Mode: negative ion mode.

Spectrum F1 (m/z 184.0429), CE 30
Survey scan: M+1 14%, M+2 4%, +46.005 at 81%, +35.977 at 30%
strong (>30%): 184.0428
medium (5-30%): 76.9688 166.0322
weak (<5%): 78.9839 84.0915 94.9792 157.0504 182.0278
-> Neutral losses: H2O to 166.0322. Retention 549 s.

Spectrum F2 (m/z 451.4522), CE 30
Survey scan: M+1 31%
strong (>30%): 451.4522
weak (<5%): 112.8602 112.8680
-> Tentative composition C30H59O2-. Retention 432 s.

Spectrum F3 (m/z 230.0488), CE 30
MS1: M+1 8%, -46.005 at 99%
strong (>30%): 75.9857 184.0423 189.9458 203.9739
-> Reads as inorganic or metal-containing ion. Estimated probability 0.65. Retention 460 s.

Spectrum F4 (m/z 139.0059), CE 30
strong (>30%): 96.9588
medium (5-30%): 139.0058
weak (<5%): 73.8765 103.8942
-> Reads as inorganic or metal-containing ion. Estimated probability 0.65. Retention 560 s.

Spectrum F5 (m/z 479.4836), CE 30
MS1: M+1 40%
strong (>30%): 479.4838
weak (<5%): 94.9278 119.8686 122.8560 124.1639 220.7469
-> Tentative composition C32H63O2-. Retention 481 s.

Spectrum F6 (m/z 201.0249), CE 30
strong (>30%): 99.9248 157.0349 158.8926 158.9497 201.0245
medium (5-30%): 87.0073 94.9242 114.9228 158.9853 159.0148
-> Reads as inorganic or metal-containing ion. Estimated probability 0.80. Retention 550 s.

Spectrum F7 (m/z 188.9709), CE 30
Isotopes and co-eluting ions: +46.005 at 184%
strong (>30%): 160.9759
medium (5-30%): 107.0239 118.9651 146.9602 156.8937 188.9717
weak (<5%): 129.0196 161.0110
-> Reads as inorganic or metal-containing ion. Estimated probability 0.80. Retention 544 s.

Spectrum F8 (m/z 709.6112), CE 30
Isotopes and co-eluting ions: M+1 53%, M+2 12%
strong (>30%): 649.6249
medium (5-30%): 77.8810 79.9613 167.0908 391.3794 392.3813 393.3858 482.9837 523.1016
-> Tentative formulas, best first: C42H81N2O6- (37% of fragment height). Retention 448 s.

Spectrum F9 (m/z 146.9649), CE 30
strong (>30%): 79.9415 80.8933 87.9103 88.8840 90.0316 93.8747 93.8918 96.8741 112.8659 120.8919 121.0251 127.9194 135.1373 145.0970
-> Reads as inorganic or metal-containing ion. Estimated probability 0.65. Retention 452 s.

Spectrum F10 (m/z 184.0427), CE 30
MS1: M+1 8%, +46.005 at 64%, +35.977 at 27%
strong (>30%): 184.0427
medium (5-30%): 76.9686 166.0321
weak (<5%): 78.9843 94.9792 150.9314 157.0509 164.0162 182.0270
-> Neutral losses: H2O to 166.0321. Retention 435 s.

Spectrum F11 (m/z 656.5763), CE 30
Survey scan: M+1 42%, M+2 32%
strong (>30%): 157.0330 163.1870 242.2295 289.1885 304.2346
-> Tentative composition C40H79ClNO3-. This ion alone may not settle the call. Much of the strong signal is not assigned to this ion. Retention 451 s.

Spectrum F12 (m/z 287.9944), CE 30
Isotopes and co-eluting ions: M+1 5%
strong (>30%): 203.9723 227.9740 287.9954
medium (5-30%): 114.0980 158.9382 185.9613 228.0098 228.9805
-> Reads as inorganic or metal-containing ion. Estimated probability 0.80. Retention 489 s.

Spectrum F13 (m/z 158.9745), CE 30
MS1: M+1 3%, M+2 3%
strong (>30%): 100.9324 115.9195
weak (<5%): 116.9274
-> Reads as inorganic or metal-containing ion. Estimated probability 0.80. Retention 421 s.

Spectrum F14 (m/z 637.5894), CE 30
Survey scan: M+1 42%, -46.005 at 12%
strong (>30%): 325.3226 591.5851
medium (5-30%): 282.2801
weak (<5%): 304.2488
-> The ion is C39H77N2O4-. Retention 426 s.

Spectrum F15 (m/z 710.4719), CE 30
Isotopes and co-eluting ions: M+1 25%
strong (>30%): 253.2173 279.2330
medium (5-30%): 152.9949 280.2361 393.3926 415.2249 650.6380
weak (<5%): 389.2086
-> Reads as multiply charged ion. This ion alone may not settle the call. Estimated probability 0.90. Retention 487 s.

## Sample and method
Species: Homo sapiens
Instrument: Thermo Q Exactive HF hybrid Orbitrap
Preparation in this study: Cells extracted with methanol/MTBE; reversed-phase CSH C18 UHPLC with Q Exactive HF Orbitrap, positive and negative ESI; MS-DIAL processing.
Sample metadata: method: reversed phase C18, negative mode; treatment: fatty acid supplementation; genotype: HADHA mutant; material: iPSC-derived cardiomyocytes; mass range: lowmz; time: 6 days
Study: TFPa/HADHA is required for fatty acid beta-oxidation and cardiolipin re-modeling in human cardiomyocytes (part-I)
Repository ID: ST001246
